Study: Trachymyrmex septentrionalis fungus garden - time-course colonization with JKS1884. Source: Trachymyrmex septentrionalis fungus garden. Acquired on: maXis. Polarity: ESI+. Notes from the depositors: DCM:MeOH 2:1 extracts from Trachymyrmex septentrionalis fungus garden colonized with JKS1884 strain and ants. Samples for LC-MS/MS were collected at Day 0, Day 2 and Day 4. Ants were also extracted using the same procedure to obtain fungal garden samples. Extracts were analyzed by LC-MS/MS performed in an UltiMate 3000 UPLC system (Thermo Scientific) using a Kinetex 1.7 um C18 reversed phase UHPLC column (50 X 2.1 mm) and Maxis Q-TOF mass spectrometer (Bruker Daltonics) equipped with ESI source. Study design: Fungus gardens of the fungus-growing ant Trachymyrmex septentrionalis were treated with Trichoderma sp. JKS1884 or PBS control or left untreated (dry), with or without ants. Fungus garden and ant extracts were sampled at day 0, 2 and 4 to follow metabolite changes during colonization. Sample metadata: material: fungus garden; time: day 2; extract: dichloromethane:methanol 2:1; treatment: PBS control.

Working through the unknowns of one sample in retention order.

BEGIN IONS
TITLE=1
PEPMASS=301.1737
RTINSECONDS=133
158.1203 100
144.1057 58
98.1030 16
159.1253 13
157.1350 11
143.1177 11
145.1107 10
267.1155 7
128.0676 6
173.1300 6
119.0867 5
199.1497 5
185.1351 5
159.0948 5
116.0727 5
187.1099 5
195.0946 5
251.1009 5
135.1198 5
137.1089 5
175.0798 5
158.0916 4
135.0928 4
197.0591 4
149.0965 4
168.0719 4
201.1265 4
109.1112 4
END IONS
Fragments with one fitting formula: 157.1350 C8H17N2O+, 119.0867 C9H11+. No formula scored well. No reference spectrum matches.

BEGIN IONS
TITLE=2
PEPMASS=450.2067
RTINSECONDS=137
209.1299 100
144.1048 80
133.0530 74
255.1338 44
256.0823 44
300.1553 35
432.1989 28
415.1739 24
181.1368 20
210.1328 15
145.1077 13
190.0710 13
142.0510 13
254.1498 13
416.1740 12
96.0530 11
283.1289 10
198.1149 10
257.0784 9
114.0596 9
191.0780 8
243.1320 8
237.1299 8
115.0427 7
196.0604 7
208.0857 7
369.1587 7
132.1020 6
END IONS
Neutral losses: H2O to 432.1989, H2O + NH3 to 415.1739. Fragments with one fitting formula: 142.0510 C6H8NO3+. No formula scored well. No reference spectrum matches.

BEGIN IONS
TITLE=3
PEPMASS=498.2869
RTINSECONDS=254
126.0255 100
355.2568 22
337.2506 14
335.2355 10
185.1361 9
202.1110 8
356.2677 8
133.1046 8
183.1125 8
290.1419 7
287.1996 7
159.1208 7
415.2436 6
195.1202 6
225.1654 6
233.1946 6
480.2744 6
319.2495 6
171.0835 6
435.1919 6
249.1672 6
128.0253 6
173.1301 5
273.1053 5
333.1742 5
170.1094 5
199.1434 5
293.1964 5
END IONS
C26H44NO6S+; most likely C26H43NO6S as [M+H]+. No structure assigned. Some main peaks are unassigned, so the spectrum may be mixed.

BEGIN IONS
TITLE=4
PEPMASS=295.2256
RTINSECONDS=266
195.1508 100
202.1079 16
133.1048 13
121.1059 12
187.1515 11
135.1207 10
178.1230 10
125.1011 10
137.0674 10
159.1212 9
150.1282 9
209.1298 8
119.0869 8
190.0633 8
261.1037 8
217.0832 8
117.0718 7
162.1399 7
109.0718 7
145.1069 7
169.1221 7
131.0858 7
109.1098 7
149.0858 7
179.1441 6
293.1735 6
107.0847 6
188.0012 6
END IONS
No formula scored well. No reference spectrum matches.

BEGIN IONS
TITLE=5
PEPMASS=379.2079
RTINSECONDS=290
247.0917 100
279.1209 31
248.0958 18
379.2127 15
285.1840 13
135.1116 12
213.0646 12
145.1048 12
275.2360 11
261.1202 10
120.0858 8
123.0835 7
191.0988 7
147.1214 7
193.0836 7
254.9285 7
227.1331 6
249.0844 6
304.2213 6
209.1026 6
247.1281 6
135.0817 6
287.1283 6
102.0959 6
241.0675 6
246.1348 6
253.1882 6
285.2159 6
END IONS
Fragments with one fitting formula: 135.0817 C9H11O+. No formula scored well. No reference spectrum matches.

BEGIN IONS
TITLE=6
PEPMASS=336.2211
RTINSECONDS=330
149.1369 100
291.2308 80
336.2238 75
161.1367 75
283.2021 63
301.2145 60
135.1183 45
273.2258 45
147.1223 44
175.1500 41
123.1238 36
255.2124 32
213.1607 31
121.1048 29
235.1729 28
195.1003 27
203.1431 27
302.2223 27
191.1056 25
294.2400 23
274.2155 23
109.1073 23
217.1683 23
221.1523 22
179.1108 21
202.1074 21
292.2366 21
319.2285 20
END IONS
Ion formula probably C18H32NaO4+. What was isolated is the M+1 isotope of that ion.

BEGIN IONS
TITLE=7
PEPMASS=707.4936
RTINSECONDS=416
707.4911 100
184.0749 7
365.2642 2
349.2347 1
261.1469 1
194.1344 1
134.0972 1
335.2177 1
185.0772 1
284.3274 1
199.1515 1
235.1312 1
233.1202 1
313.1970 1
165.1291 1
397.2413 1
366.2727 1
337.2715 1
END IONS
Fragments with one fitting formula: 165.1291 C11H17O+, 134.0972 C9H12N+. No formula scored well. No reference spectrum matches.

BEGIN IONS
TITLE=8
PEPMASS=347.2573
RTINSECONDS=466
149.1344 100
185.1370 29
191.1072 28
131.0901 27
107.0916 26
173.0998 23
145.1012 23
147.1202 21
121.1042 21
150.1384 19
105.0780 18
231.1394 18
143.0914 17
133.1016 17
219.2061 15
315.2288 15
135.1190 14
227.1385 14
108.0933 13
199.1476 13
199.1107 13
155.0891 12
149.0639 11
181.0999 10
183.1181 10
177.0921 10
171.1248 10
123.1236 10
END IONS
The ion is C22H35O3+. This scan alone may not settle the call. Some main peaks are unassigned, so the spectrum may be mixed.

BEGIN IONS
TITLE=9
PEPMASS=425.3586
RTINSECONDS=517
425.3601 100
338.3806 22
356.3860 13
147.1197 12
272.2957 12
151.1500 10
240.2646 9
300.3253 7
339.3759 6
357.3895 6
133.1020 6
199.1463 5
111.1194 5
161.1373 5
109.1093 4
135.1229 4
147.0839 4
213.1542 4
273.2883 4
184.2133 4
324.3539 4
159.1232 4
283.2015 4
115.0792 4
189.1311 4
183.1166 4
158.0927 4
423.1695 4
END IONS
Fragments with one fitting formula: 158.0927 C6H12N3O2+, 151.1500 C11H19+, 133.1020 C10H13+. No formula scored well. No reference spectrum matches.

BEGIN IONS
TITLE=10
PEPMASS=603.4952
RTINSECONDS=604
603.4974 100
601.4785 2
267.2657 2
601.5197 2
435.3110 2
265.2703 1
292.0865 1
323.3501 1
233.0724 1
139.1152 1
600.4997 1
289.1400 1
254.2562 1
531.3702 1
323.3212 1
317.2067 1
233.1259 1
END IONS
Ion formula probably C38H67O5+. This scan alone may not settle the call.

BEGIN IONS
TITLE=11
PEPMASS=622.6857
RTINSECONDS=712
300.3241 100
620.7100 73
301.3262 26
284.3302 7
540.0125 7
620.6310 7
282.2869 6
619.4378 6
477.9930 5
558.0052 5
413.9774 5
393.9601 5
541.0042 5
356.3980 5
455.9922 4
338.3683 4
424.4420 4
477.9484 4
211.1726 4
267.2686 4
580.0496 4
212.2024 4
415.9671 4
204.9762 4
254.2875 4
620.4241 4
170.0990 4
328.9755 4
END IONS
Ion formula probably C42H88NO+.
